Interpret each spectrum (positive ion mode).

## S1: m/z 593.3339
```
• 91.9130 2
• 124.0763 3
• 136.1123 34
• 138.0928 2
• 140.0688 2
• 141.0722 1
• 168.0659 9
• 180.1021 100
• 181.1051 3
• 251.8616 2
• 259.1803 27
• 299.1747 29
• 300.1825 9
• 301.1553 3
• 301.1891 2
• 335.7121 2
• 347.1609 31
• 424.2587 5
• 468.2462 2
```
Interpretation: Tentatively Urobilinogen, CCC1=C(C)C(Cc2[nH]c(Cc3[nH]c(CC4NC(=O)C(C)=C4CC)c(C)c3CCC(=O)O)c(CCC(=O)O)c2C)NC1=O (C33H44N4O6, [M+H]+). Class: Tetrapyrroles and derivatives. RT = 5.0 min.
Ranked candidates for C33H44N4O6 [M+H]+: Urobilinogen, CCC1=C(C)C(Cc2[nH]c(Cc3[nH]c(CC4NC(=O)C(C)=C4CC)c(C)c3CCC(=O)O)c(CCC(=O)O)c2C)NC1=O: 61% | CCC1=C(C)C(Cc2[nH]c(Cc3[nH]c(CC4NC(=O)C(CC)=C4C)c(C)c3CCC(=O)O)c(CCC(=O)O)c2C)NC1=O: 8% | other: 31%
Annotated peaks: 424.2587: C25H34N3O3+ | 347.1609: C18H23N2O5+ | 299.1747: C18H23N2O2+ | 259.1803: C16H23N2O+ | 180.1021: C10H14NO2+ | 168.0659: C8H10NO3+ | 136.1123: C9H14N+

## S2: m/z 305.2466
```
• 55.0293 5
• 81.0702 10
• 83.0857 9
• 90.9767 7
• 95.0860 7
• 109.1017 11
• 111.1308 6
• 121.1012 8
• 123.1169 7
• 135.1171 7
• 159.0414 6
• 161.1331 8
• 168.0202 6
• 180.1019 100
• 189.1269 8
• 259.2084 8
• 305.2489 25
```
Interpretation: Composition C20H33O2+; not identified further. Much of the strong signal is not assigned to this ion. RT = 5.0 min

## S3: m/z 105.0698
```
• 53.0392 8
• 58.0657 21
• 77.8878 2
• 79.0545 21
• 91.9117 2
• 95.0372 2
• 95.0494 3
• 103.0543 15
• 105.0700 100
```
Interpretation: Composition C8H9+; not identified further. RT = 5.1 min

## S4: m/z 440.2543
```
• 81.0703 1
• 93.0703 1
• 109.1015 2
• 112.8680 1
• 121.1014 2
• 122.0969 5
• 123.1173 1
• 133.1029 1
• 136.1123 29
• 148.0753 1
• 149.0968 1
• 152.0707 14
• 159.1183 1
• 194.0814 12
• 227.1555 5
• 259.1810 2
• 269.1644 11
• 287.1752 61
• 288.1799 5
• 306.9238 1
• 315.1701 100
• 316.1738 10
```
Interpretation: Best ion formula, uncertain: C25H34N3O4+. This ion alone may not settle the call. RT = 5.1 min.
Annotated peaks: 315.1701: C18H23N2O3+ | 287.1752: C17H23N2O2+ | 269.1644: C17H21N2O+ | 227.1555: C15H19N2+ | 194.0814: C10H12NO3+ | 152.0707: C8H10NO2+ | 136.1123: C9H14N+ | 122.0969: C8H12N+

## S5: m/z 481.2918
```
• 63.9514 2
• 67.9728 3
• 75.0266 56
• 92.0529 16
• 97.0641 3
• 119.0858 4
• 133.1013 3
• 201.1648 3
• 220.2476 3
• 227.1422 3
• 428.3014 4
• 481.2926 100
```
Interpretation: Low-mass fragments fit 133.1013 C10H13+, 119.0858 C9H11+. No confident formula. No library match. RT = 5.1 min

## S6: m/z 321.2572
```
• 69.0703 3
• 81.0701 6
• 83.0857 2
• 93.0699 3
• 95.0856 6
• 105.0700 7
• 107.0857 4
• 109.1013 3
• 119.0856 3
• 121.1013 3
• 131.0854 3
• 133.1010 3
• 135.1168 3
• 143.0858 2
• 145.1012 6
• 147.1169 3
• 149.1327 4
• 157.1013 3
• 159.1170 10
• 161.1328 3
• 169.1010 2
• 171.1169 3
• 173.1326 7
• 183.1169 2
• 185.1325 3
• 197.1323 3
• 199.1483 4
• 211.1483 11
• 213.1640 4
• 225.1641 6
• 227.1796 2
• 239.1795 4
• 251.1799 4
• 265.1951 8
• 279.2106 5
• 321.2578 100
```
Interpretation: Best ion formula, uncertain: C24H33+. This scan alone may not settle the call. RT = 5.1 min.
Ranked candidates for C24H36O2 [M+H-2H2O]+: CC12CCC(O)CC1=CC(O)C1C2CCC2(C)C(C3=CCCC3)CCC12: 26% | CC#CC(C)(O)C1CCC2C3CC=C4CC(O)CCC4(C)C3CCC21C: 5% | CC12CCC(C3=CCCC3)CC1=CC(O)C1C2CCC2(C)C(O)CCC12: 5% | C=CCC1(O)CC2C3CC=C4CC(O)CCC4(C)C3CCC2(C)C1=CC: 3% | other: 61%
Annotated peaks: 321.2578: precursor | 279.2106: C21H27+ (loss of C3H6) | 265.1951: C20H25+ (loss of C4H8) | 251.1799: C19H23+ (loss of C5H10) | 239.1795: C18H23+ (loss of C6H10) | 227.1796: C17H23+ (loss of C7H10) | 225.1641: C17H21+ (loss of C7H12) | 213.1640: C16H21+ | 211.1483: C16H19+ | 199.1483: C15H19+ | 197.1323: C15H17+ | 185.1325: C14H17+ | 183.1169: C14H15+ | 173.1326: C13H17+ | 171.1169: C13H15+ | 169.1010: C13H13+ | 161.1328: C12H17+ | 159.1170: C12H15+ | 157.1013: C12H13+ | 149.1327: C11H17+ | 147.1169: C11H15+ | 145.1012: C11H13+ | 143.0858: C11H11+ | 135.1168: C10H15+ | 133.1010: C10H13+ | 131.0854: C10H11+ | 121.1013: C9H13+ | 119.0856: C9H11+ | 109.1013: C8H13+ | 107.0857: C8H11+ | 105.0700: C8H9+ | 95.0856: C7H11+ | 93.0699: C7H9+ | 83.0857: C6H11+ | 81.0701: C6H9+ | 69.0703: C5H9+

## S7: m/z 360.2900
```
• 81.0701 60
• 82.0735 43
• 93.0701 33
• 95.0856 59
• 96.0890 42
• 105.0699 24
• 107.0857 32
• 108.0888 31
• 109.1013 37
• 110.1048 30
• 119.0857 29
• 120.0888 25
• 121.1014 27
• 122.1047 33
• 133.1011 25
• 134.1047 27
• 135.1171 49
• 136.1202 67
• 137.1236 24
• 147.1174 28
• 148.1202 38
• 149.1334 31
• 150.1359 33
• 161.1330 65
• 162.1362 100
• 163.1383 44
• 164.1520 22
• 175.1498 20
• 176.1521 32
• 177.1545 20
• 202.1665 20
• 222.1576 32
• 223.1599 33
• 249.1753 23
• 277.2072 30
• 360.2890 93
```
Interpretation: Low-mass fragments fit 161.1330 C12H17+, 147.1174 C11H15+, 135.1171 C10H15+, 133.1011 C10H13+, 121.1014 C9H13+, 119.0857 C9H11+, 109.1013 C8H13+, 107.0857 C8H11+, 105.0699 C8H9+, 95.0856 C7H11+, 93.0701 C7H9+, 81.0701 C6H9+. No confident formula. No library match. RT = 5.1 min

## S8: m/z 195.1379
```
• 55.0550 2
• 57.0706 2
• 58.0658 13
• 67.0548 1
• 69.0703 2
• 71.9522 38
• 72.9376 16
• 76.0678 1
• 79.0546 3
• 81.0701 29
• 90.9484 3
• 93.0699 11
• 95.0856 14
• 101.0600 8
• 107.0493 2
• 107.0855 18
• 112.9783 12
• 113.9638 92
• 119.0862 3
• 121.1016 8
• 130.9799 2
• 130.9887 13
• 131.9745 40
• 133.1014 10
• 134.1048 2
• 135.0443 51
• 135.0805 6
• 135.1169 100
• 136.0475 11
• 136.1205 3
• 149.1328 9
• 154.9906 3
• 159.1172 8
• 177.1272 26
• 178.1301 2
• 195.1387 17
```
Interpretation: Likely formula C12H18O2 ([M+H]+, ion C12H19O2+). RT = 5.1 min

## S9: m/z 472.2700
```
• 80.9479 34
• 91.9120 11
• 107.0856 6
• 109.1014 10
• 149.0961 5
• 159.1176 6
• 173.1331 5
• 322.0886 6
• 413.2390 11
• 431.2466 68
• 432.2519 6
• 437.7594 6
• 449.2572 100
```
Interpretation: Low-mass fragments fit 173.1331 C13H17+, 159.1176 C12H15+, 109.1014 C8H13+, 107.0856 C8H11+. No confident formula. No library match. RT = 5.2 min

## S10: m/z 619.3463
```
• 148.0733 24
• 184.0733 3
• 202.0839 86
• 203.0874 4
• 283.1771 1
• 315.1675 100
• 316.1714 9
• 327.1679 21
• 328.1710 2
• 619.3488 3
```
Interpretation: [M+Na]+ of C33H48N4O6, probably Stercobilinogen, CCC1C(=O)NC(Cc2[nH]c(Cc3[nH]c(CC4NC(=O)C(C)C4CC)c(C)c3CCC(=O)O)c(CCC(=O)O)c2C)C1C. RT = 5.2 min.
Ranked candidates for C33H48N4O6 [M+Na]+: Stercobilinogen, CCC1C(=O)NC(Cc2[nH]c(Cc3[nH]c(CC4NC(=O)C(C)C4CC)c(C)c3CCC(=O)O)c(CCC(=O)O)c2C)C1C: 77% | other: 23%
Annotated peaks: 619.3488: precursor | 202.0839: C10H13NNaO2+ | 148.0733: C7H11NNaO+

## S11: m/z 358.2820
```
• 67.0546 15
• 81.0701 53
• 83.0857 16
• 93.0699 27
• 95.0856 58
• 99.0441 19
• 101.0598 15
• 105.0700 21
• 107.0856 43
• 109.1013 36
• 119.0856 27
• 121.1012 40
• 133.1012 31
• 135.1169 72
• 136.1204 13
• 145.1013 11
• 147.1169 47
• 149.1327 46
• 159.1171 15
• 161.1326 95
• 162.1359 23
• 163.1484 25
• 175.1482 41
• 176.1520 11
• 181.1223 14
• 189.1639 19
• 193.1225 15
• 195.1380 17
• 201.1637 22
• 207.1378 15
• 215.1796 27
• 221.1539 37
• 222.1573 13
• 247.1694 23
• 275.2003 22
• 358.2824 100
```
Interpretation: Low-mass fragments fit 163.1484 C12H19+, 161.1326 C12H17+, 149.1327 C11H17+, 147.1169 C11H15+, 145.1013 C11H13+, 135.1169 C10H15+, 133.1012 C10H13+, 121.1012 C9H13+, 119.0856 C9H11+, 109.1013 C8H13+, 107.0856 C8H11+, 105.0700 C8H9+, 101.0598 C5H9O2+, 99.0441 C5H7O2+, 95.0856 C7H11+, 93.0699 C7H9+, 83.0857 C6H11+, 81.0701 C6H9+, 67.0546 C5H7+. No confident formula. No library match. RT = 5.2 min

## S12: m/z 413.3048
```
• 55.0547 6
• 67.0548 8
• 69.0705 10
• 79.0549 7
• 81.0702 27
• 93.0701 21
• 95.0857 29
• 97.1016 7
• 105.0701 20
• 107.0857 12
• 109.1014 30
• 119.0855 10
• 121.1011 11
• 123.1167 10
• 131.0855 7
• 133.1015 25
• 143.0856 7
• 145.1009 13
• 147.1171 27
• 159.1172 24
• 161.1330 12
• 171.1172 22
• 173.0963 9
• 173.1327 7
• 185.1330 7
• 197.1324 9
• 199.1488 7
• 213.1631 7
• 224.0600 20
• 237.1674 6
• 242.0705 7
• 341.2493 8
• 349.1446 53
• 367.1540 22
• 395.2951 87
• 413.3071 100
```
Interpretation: Best ion formula, uncertain: C27H41O3+. RT = 5.2 min.
Ranked candidates for C27H40O3 [M+H]+: Calcipotriol, C=C1C(=CC=C2CCCC3(C)C2CCC3C(C)C=CC(O)C2CC2)CC(O)CC1O: 11% | other: 89%
Annotated peaks: 413.3071: precursor | 395.2951: C27H39O2+ (loss of H2O) | 213.1631: C16H21+ | 199.1488: C15H19+ | 197.1324: C15H17+ | 185.1330: C14H17+ | 173.1327: C13H17+ | 173.0963: C12H13O+ | 171.1172: C13H15+ | 161.1330: C12H17+ | 159.1172: C12H15+ | 147.1171: C11H15+ | 145.1009: C11H13+ | 143.0856: C11H11+ | 133.1015: C10H13+ | 131.0855: C10H11+ | 123.1167: C9H15+ | 121.1011: C9H13+ | 119.0855: C9H11+ | 109.1014: C8H13+ | 107.0857: C8H11+ | 105.0701: C8H9+ | 97.1016: C7H13+ | 95.0857: C7H11+ | 93.0701: C7H9+ | 81.0702: C6H9+ | 79.0549: C6H7+ | 69.0705: C5H9+ | 67.0548: C5H7+ | 55.0547: C4H7+

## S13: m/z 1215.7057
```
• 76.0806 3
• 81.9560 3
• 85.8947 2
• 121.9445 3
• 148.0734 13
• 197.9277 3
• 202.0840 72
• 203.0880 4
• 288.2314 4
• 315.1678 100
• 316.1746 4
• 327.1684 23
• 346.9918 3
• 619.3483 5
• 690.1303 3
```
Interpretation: Best ion formula, uncertain: C66H96N8NaO12+. Class: Tetrapyrroles and derivatives. RT = 5.2 min.
Ranked candidates for C33H48N4O6 [2M+Na]+: Stercobilinogen, CCC1C(=O)NC(Cc2[nH]c(Cc3[nH]c(CC4NC(=O)C(C)C4CC)c(C)c3CCC(=O)O)c(CCC(=O)O)c2C)C1C: 30% | other: 70%
Annotated peaks: 148.0734: C7H11NNaO+

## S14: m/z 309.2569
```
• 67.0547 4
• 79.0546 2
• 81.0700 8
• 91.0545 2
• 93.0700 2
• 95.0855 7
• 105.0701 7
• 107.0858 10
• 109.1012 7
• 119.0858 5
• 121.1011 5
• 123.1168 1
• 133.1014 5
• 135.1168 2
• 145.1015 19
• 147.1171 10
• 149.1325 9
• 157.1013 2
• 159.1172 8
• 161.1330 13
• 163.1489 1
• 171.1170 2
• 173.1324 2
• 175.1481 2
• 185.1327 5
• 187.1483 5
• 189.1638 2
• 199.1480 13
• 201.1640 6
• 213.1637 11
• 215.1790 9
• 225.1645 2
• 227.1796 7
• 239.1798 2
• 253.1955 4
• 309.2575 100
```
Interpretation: Best ion formula, uncertain: C23H33+. This scan alone may not settle the call. RT = 5.2 min.
Annotated peaks: 309.2575: precursor | 253.1955: C19H25+ (loss of C4H8) | 239.1798: C18H23+ (loss of C5H10) | 227.1796: C17H23+ (loss of C6H10) | 225.1645: C17H21+ (loss of C6H12) | 215.1790: C16H23+ (loss of C7H10) | 213.1637: C16H21+ (loss of C7H12) | 201.1640: C15H21+ | 199.1480: C15H19+ | 189.1638: C14H21+ | 187.1483: C14H19+ | 185.1327: C14H17+ | 175.1481: C13H19+ | 173.1324: C13H17+ | 171.1170: C13H15+ | 163.1489: C12H19+ | 161.1330: C12H17+ | 159.1172: C12H15+ | 157.1013: C12H13+ | 149.1325: C11H17+ | 147.1171: C11H15+ | 145.1015: C11H13+ | 135.1168: C10H15+ | 133.1014: C10H13+ | 123.1168: C9H15+ | 121.1011: C9H13+ | 119.0858: C9H11+ | 109.1012: C8H13+ | 107.0858: C8H11+ | 105.0701: C8H9+ | 95.0855: C7H11+ | 93.0700: C7H9+ | 91.0545: C7H7+ | 81.0700: C6H9+ | 79.0546: C6H7+ | 67.0547: C5H7+

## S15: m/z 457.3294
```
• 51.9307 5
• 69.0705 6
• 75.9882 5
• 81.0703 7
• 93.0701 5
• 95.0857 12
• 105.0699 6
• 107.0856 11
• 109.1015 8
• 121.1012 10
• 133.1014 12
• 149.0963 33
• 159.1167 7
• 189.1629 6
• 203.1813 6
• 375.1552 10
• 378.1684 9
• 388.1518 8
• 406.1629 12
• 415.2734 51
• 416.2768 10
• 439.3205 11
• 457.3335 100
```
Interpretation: Best ion formula, uncertain: C29H45O4+. This scan alone may not settle the call. RT = 5.2 min.
Ranked candidates for C29H44O4 [M+H]+: CC(C)=CCCC1=C2C(CC3(C)C2CC(O)C2C4(C)CCC(O)C(C)C4CCC23C)OC1=O: 22% | CC1(C)CC2C3=CCC4C5(C)CCC(O)C(C)(C=O)C5CCC4(C)C3(C)CC(=O)C2CC1O: 3% | other: 75%
Annotated peaks: 457.3335: precursor | 439.3205: C29H43O3+ (loss of H2O) | 159.1167: C12H15+ | 149.0963: C10H13O+ | 133.1014: C10H13+ | 121.1012: C9H13+ | 109.1015: C8H13+ | 107.0856: C8H11+ | 105.0699: C8H9+ | 95.0857: C7H11+ | 93.0701: C7H9+ | 81.0703: C6H9+ | 69.0705: C5H9+

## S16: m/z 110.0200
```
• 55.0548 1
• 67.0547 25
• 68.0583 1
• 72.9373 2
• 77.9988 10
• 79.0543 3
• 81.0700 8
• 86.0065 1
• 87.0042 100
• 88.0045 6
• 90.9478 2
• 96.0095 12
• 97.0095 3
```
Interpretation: No confident formula. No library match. RT = 5.2 min

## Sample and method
Species: Rattus norvegicus
Acquired on: Q Exactive
Preparation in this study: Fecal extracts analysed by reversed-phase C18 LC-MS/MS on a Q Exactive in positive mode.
Sample metadata: material: feces; treatment: control diet; setting: chronic disruption of rhythms
Study: ONR Primary - Rat - fecal
